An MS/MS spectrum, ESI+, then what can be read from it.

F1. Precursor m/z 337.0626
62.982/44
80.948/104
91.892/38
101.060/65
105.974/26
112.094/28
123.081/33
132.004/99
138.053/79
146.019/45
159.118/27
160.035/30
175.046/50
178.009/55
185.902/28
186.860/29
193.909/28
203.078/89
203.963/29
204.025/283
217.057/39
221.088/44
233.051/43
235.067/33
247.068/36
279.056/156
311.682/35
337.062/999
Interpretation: Fragments with one fitting formula: 123.081 C8H11O+, 101.060 C5H9O2+. Elutes at 5.2 min.

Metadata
Organism or sample type: Rattus norvegicus
Instrument: Q Exactive
Run details: sex: female
Dataset: Nicotine Feeding Response Metabolomics
